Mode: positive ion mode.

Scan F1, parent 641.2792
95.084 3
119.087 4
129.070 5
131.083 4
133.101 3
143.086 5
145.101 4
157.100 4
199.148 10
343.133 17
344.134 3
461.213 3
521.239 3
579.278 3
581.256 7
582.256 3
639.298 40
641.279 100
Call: Precursor loses C2H4O2 to 581.256. Fragments with one fitting formula: 157.100 C12H13+, 145.101 C11H13+, 133.101 C10H13+, 129.070 C10H9+. RT 4.1 min.

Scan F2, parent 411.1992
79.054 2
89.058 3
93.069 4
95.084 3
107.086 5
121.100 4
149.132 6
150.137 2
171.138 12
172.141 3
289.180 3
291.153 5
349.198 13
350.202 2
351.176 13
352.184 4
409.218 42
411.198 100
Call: Likely formula C19H32O8 ([M+Na]+, ion C19H32NaO8+). RT 4.0 min.

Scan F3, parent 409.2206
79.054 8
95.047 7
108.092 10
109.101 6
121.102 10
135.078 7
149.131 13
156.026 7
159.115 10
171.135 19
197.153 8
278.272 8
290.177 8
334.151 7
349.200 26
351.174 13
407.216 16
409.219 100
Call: Best ion formula, uncertain: C20H34NaO7+. This scan alone may not settle the call. RT 4.2 min.

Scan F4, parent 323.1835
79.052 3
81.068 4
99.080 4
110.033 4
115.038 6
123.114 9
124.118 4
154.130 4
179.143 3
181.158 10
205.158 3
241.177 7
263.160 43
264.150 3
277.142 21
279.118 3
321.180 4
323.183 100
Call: Precursor loses C2H6O to 277.142. Fragments with one fitting formula: 99.080 C6H11O+. RT 4.1 min.

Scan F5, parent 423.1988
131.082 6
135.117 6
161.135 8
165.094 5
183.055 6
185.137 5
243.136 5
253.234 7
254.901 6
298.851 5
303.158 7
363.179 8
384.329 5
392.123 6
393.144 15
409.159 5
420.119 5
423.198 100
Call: Best ion formula, uncertain: C20H32NaO8+. RT 4.1 min.

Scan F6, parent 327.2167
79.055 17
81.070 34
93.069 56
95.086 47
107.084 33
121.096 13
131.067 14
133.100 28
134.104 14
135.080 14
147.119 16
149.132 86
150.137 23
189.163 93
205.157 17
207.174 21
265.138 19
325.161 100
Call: Best ion formula, uncertain: C18H31O5+. Estimated probability 0.83. RT 4.0 min.
Fragment ions: 207.174 C14H23O+; 189.163 C14H21+; 149.132 C11H17+; 135.080 C9H11O+; 133.100 C10H13+; 107.084 C8H11+; 95.086 C7H11+; 93.069 C7H9+; 81.070 C6H9+
Possible structures for C18H30O5 [M+H]+ (probability): 13% CC(=O)OCC12C(CO)CCCC1C(C)(C)CCC2OC(C)=O; 87% other

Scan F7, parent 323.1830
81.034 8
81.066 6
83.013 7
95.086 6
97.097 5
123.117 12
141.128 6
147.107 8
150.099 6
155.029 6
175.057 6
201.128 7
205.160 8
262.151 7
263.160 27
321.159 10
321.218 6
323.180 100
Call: Best ion formula, uncertain: C16H28NaO5+. RT 4.1 min.

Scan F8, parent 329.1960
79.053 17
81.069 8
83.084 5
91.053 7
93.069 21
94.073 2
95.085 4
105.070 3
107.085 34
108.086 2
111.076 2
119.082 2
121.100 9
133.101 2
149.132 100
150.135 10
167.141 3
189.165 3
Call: Likely formula C17H28O6 ([M+H]+, ion C17H29O6+). Class: Carboxylic acids and derivatives. Estimated probability 0.89. RT 4.1 min.
Fragment ions: 149.132 C11H17+; 121.100 C9H13+; 107.085 C8H11+; 93.069 C7H9+; 91.053 C7H7+; 81.069 C6H9+

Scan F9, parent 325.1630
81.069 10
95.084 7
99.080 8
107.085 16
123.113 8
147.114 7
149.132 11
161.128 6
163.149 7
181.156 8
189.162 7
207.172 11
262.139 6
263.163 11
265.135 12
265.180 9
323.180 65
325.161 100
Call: Fragments with one fitting formula: 161.128 C7H17N2O2+, 149.132 C11H17+, 107.085 C8H11+, 99.080 C6H11O+, 81.069 C6H9+. RT 4.0 min.

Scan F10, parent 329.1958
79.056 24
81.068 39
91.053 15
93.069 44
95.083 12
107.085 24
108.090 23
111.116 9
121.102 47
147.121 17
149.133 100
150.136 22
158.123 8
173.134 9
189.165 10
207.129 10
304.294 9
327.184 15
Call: Best ion formula, uncertain: C17H29O6+. Estimated probability 0.82. RT 4.0 min.
Fragment ions: 149.133 C11H17+; 121.102 C9H13+; 111.116 C8H15+; 107.085 C8H11+; 93.069 C7H9+; 91.053 C7H7+

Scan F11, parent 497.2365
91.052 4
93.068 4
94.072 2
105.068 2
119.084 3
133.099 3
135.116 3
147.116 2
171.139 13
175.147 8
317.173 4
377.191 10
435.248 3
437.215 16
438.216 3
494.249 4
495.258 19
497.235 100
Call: Best ion formula, uncertain: C23H38NaO10+. Another ion of the same compound would help confirm this. RT 4.2 min.

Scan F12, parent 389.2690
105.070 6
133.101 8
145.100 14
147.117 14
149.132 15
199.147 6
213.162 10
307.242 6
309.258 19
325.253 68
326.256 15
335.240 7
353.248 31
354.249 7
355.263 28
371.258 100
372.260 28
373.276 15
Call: Tentatively 3,12-Diketocholanic acid, CC(CCC(=O)O)C1CCC2C3CCC4CC(=O)CCC4(C)C3CC(=O)C12C or a related isomer (C24H36O4, [M+H]+). RT 4.0 min.

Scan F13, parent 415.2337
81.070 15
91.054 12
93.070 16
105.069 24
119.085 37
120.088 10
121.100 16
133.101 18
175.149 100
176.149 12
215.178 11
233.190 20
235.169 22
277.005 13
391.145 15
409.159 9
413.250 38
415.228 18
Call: Likely formula C21H34O8 ([M+H]+, ion C21H35O8+). Estimated probability 0.84. RT 4.2 min.
Fragment ions: 415.228 C21H35O8+ (precursor); 235.169 C15H23O2+; 233.190 C16H25O+; 215.178 C16H23+; 133.101 C10H13+; 121.100 C9H13+; 119.085 C9H11+; 105.069 C8H9+; 93.070 C7H9+; 91.054 C7H7+; 81.070 C6H9+
Possible structures for C21H34O8 [M+H]+ (probability): 11% CC(=O)OC(C)C=CC1=C(C)CC(OC2OC(CO)C(O)C(O)C2O)CC1(C)C (in silico); 89% other

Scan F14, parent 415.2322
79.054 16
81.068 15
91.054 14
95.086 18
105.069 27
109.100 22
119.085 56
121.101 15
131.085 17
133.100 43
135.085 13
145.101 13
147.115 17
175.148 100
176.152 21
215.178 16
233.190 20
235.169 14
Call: Likely formula C21H34O8 ([M+H]+, ion C21H35O8+). Estimated probability 0.85. RT 4.2 min.
Fragment ions: 235.169 C15H23O2+; 233.190 C16H25O+; 215.178 C16H23+; 175.148 C13H19+; 147.115 C11H15+; 145.101 C11H13+; 133.100 C10H13+; 131.085 C10H11+; 121.101 C9H13+; 119.085 C9H11+; 109.100 C8H13+; 105.069 C8H9+; 91.054 C7H7+; 79.054 C6H7+
Possible structures for C21H34O8 [M+H]+ (probability): 11% CC(=O)OC(C)C=CC1=C(C)CC(OC2OC(CO)C(O)C(O)C2O)CC1(C)C (in silico); 89% other

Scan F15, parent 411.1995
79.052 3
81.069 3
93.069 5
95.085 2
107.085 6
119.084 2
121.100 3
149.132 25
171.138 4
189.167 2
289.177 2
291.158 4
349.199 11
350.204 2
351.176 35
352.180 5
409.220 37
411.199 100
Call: Likely formula C19H32O8 ([M+Na]+, ion C19H32NaO8+). Class: Carboxylic acids and derivatives. Estimated probability 0.97. RT 4.1 min.
Fragment ions: 411.199 C19H32NaO8+ (precursor); 351.176 C17H28NaO6+ (loss of C2H4O2); 291.158 C17H23O4+; 289.177 C16H26NaO3+; 171.138 C10H19O2+; 149.132 C11H17+; 121.100 C9H13+; 107.085 C8H11+; 95.085 C7H11+; 93.069 C7H9+; 81.069 C6H9+

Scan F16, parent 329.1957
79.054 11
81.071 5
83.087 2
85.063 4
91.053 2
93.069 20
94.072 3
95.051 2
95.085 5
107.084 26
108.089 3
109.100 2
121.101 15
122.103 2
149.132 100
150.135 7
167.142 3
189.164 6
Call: Likely formula C17H28O6 ([M+H]+, ion C17H29O6+). Class: Carboxylic acids and derivatives. Estimated probability 0.90. RT 4.1 min.
Fragment ions: 189.164 C14H21+; 149.132 C11H17+; 121.101 C9H13+; 107.084 C8H11+; 95.085 C7H11+; 93.069 C7H9+; 79.054 C6H7+

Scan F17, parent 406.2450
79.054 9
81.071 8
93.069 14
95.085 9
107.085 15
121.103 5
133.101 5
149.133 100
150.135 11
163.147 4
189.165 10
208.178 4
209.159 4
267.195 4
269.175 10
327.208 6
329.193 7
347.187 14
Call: Best ion formula, uncertain: C19H36NO8+. Another ion of the same compound would help confirm this. RT 4.1 min.

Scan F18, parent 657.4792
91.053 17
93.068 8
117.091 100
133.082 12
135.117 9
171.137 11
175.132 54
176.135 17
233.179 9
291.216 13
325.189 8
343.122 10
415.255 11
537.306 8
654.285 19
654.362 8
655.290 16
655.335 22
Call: [M+H]+ of C33H68O12, probably PPG (11), CC(O)COC(C)COC(C)COC(C)COC(C)COC(C)COC(C)COC(C)COC(C)COC(C)COC(C)CO. Class: Organooxygen compounds. Estimated probability 0.83. RT 4.2 min.
Fragment ions: 343.122 C12H23O11+; 291.216 C15H31O5+; 175.132 C9H19O3+; 171.137 C10H19O2+; 135.117 C10H15+; 117.091 C6H13O2+; 91.053 C7H7+
Possible structures for C33H68O12 [M+H]+ (probability): 83% PPG (11), CC(O)COC(C)COC(C)COC(C)COC(C)COC(C)COC(C)COC(C)COC(C)COC(C)COC(C)CO; 17% other

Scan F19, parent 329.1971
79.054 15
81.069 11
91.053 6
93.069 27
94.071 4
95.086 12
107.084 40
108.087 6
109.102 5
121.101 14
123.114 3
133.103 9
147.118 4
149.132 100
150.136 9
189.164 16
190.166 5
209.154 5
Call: Likely formula C17H28O6 ([M+H]+, ion C17H29O6+). This scan alone may not settle the call. Estimated probability 0.88. RT 4.1 min.
Fragment ions: 149.132 C11H17+; 121.101 C9H13+; 107.084 C8H11+; 95.086 C7H11+; 93.069 C7H9+; 81.069 C6H9+; 79.054 C6H7+

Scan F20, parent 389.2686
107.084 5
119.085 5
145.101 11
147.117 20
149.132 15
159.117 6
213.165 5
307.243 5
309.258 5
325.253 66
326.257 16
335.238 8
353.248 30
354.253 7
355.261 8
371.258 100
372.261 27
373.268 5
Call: Ion formula C24H37O4+; adduct and structure open. RT 4.0 min.

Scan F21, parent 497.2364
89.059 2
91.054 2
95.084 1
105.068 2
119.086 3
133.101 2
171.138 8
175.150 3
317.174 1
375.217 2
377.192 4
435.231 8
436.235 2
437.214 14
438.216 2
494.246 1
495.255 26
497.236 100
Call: Best ion formula, uncertain: C23H38NaO10+. Another ion of the same compound would help confirm this. RT 4.2 min.

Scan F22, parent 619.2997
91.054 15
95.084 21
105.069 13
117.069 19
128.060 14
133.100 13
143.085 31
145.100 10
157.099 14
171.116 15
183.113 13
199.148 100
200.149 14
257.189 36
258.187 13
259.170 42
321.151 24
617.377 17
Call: Fragments with one fitting formula: 171.116 C13H15+, 145.100 C11H13+, 143.085 C11H11+, 117.069 C9H9+, 105.069 C8H9+, 91.054 C7H7+. RT 4.2 min.

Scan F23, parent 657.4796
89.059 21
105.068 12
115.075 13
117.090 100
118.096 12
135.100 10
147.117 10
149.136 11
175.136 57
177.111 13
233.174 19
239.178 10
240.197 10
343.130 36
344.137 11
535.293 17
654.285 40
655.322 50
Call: Best ion formula, uncertain: C33H69O12+. This scan alone may not settle the call. RT 4.2 min.

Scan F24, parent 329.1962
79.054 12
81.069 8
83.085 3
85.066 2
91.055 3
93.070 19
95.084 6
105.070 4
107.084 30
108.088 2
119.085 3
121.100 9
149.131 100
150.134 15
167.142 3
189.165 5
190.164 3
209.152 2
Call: Likely formula C17H28O6 ([M+H]+, ion C17H29O6+). Estimated probability 0.89. RT 4.1 min.
Fragment ions: 149.131 C11H17+; 107.084 C8H11+; 105.070 C8H9+; 95.084 C7H11+; 93.070 C7H9+; 81.069 C6H9+; 79.054 C6H7+

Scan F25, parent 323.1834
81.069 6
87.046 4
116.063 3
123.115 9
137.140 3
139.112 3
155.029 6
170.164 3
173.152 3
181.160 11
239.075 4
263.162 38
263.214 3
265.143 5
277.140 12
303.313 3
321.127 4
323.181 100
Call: Best ion formula, uncertain: C16H28NaO5+. Estimated probability 0.59. RT 4.1 min.
Fragment ions: 323.181 C16H28NaO5+ (precursor); 277.140 C14H22NaO4+ (loss of C2H6O); 263.162 C14H24NaO3+ (loss of C2H4O2); 173.152 C10H21O2+; 139.112 C9H15O+; 81.069 C6H9+

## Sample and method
Organism: Homo sapiens
Instrument: maXis
Study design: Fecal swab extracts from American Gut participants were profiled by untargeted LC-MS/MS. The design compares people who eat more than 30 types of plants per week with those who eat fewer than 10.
Material: feces (swab extract)
Extract: 90% ethanol-water
Dataset: AMG Veg 500 09222016
Tags: fecal, American Gut, plant eaters
Repository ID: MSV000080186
